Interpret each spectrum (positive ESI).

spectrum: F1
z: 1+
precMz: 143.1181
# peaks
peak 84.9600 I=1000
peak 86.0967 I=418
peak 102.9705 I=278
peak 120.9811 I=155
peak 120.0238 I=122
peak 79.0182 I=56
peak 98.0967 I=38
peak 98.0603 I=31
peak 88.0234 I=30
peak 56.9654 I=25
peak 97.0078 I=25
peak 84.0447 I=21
Ion formula probably C7H15N2O+. This scan alone may not settle the call. Some main peaks are unassigned, so the spectrum may be mixed. Retention 0.6 min.

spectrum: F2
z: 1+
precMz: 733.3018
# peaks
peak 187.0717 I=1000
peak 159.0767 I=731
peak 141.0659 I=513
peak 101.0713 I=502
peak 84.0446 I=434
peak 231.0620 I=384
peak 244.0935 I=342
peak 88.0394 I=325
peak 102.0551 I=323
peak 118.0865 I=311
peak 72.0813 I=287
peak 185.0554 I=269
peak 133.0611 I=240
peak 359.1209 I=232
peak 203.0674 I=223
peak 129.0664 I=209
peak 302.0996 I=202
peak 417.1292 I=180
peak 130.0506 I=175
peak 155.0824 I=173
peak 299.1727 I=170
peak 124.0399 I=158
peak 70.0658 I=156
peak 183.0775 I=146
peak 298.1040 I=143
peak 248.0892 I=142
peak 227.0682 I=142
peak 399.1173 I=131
Small ions: 159.0767 C6H11N2O3+, 141.0659 C6H9N2O2+, 118.0865 C5H12NO2+, 102.0551 C4H8NO2+, 101.0713 C4H9N2O+, 88.0394 C3H6NO2+, 84.0446 C4H6NO+, 72.0813 C4H10N+. Formula: undetermined. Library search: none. Retention 0.6 min.

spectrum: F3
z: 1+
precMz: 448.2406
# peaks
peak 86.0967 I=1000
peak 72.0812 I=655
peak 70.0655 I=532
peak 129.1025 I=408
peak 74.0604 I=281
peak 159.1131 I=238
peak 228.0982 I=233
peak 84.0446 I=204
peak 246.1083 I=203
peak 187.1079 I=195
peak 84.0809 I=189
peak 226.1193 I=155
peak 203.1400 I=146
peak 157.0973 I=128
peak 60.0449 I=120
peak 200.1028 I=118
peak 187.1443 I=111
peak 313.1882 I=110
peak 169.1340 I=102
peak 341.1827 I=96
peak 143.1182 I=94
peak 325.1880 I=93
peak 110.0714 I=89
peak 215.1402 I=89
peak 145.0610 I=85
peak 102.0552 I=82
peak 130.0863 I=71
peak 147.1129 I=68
Small ions: 159.1131 C7H15N2O2+, 129.1025 C6H13N2O+, 86.0967 C5H12N+, 84.0809 C5H10N+, 84.0446 C4H6NO+, 74.0604 C3H8NO+, 72.0812 C4H10N+, 70.0655 C4H8N+. Candidate ion formulas, none certain: C18H34N5O8+ (score 0.49, explains 100%). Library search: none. Retention 0.7 min.
